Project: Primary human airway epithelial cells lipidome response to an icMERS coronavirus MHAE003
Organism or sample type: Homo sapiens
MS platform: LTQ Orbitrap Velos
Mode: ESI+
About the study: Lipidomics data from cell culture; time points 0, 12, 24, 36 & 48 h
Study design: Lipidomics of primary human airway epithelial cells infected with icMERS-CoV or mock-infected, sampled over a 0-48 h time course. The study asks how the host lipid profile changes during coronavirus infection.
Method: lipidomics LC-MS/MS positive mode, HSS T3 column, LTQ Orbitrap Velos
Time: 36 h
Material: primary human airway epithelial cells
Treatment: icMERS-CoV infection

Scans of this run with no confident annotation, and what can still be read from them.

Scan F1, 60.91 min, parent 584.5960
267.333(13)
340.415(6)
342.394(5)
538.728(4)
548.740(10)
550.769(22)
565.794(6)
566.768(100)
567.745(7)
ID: Best ion formula, uncertain: C37H78NO3+. This scan alone may not settle the call.

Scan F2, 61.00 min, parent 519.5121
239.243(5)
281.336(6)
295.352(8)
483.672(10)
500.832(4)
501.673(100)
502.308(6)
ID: Best ion formula, uncertain: C35H67O2+. This scan alone may not settle the call. Much of the strong signal is not assigned to this ion.

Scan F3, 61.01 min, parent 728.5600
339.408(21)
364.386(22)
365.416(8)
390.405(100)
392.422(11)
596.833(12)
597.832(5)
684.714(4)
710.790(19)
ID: Ion formula C41H79NO7P+; adduct and structure open. This scan alone may not settle the call. Much of the strong signal is not assigned to this ion.

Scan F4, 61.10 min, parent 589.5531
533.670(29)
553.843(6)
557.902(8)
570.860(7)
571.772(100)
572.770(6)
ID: Ion formula C39H73O3+; adduct and structure open. This scan alone may not settle the call.

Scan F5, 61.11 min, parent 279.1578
149.023(100) "C8H5O3+"
ID: Tentatively Dibutyl phthalate, CCCCOC(=O)c1ccccc1C(=O)OCCCC or a related isomer (C16H22O4, [M+H]+). Class: Benzene and substituted derivatives.
Candidates for C16H22O4 [M+H]+, with the chance of each: Dibutyl phthalate, CCCCOC(=O)c1ccccc1C(=O)OCCCC 52%; Diisobutyl phthalate, CC(C)COC(=O)c1ccccc1C(=O)OCC(C)C 7%; MEHP, CCCCC(CC)COC(=O)c1ccccc1C(=O)O 5%; something else 36%

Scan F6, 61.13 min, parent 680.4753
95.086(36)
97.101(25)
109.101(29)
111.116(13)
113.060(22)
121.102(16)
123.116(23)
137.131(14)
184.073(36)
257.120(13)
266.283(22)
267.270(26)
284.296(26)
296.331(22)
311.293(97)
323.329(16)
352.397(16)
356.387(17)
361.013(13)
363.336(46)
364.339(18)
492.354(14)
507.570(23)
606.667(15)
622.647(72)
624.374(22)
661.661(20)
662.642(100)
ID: By mass alone: 123.116 C9H15+, 121.102 C9H13+, 111.116 C8H15+, 109.101 C8H13+, 97.101 C7H13+, 95.086 C7H11+.

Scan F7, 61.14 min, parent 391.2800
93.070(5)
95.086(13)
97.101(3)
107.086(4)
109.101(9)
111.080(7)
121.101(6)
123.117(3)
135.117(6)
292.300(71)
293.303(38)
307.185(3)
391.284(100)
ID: Precursor loses H3PO4 to 293.303. By mass alone: 135.117 C10H15+, 121.101 C9H13+, 109.101 C8H13+, 107.086 C8H11+, 95.086 C7H11+, 93.070 C7H9+.

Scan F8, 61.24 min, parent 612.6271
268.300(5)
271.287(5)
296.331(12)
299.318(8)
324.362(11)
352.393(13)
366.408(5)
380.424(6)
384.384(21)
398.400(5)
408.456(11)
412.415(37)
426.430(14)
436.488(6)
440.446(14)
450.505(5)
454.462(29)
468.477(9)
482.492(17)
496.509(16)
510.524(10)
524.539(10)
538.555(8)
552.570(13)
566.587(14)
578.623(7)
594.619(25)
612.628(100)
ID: Formula candidates: C39H82NO3+ (score 0.89, explains 100%). If right, neutral C39H81NO3, [M+H]+. If C39H82NO3+: assigned ions: 594.619 C39H80NO2+, 566.587 C37H76NO2+, 552.570 C36H74NO2+, 538.555 C35H72NO2+, 524.539 C34H70NO2+, 510.524 C33H68NO2+, 496.509 C32H66NO2+, 482.492 C31H64NO2+, 468.477 C30H62NO2+, 454.462 C29H60NO2+, 450.505 C31H64N+, 440.446 C28H58NO2+, 436.488 C30H62N+, 426.430 C27H56NO2+, 412.415 C26H54NO2+, 408.456 C28H58N+, 398.400 C25H52NO2+, 384.384 C24H50NO2+, 380.424 C26H54N+, 366.408 C25H52N+, 352.393 C24H50N+, 324.362 C22H46N+, 296.331 C20H42N+, 268.300 C18H38N+. Precursor loses H2O to 594.619, C2H6O to 566.587.

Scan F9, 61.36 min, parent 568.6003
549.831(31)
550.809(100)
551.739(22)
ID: Ion formula C37H78NO2+; adduct and structure open. This scan alone may not settle the call.

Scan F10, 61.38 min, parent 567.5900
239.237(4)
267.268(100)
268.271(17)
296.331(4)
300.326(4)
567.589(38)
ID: Formula candidates: C35H75N4O+ (score 0.08, explains 88%).

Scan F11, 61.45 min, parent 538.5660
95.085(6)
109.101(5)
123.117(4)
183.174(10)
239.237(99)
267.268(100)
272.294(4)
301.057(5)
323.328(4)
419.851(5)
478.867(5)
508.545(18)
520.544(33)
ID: By mass alone: 109.101 C8H13+, 95.085 C7H11+.

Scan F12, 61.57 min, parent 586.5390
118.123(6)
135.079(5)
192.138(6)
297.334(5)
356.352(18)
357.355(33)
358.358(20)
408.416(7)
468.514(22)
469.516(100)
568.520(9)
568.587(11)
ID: Best ion formula, uncertain: C35H72NO5+.

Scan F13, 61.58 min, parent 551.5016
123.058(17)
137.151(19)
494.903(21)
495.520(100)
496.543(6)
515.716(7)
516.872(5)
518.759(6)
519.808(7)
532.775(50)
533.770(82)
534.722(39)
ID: Best ion formula, uncertain: C35H67O4+. This scan alone may not settle the call.

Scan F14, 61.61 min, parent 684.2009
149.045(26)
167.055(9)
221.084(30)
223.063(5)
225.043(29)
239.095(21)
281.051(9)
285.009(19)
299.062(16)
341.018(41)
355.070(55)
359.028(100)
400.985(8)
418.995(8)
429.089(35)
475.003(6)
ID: Likely siloxane background ion.

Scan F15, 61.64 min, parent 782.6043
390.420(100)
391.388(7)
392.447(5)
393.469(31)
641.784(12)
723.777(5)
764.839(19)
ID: Ion formula C45H85NO7P+; adduct and structure open. Class: Glycerophospholipids. This scan alone may not settle the call.

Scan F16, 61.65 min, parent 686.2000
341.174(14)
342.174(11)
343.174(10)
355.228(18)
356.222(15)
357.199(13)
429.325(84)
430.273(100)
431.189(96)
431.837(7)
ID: Likely siloxane background ion. This scan alone may not settle the call.

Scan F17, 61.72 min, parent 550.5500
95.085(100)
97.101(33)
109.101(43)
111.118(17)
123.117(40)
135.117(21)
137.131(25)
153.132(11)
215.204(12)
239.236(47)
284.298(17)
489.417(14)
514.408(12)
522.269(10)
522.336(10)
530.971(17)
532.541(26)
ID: Precursor loses H2O to 532.541. By mass alone: 135.117 C10H15+, 123.117 C9H15+, 111.118 C8H15+, 109.101 C8H13+, 97.101 C7H13+, 95.085 C7H11+.

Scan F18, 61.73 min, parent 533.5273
95.086(73) "C7H11+"
97.101(44) "C7H13+"
109.101(100) "C8H13+"
111.117(33) "C8H15+"
113.060(72) "C6H9O2+"
121.101(20) "C9H13+"
123.080(25) "C8H11O+"
123.117(97) "C9H15+"
125.133(18) "C9H17+"
127.075(25) "C7H11O2+"
135.117(15) "C10H15+"
137.096(29) "C9H13O+"
137.132(68) "C10H17+"
141.091(22) "C8H13O2+"
149.133(14) "C11H17+"
151.112(24) "C10H15O+"
151.148(59) "C11H19+"
155.107(34) "C9H15O2+"
165.127(21) "C11H17O+"
165.164(29) "C12H21+"
169.122(19) "C10H17O2+"
179.143(23) "C12H19O+"
179.179(20) "C13H23+"
193.159(14) "C13H21O+"
197.153(18) "C12H21O2+"
221.190(14) "C15H25O+"
515.522(23)
533.531(75) "C36H69O2+ precursor"
ID: Likely formula C36H68O2 ([M+H]+, ion C36H69O2+).

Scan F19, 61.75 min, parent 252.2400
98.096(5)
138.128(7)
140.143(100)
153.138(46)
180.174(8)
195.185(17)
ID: Unassigned.
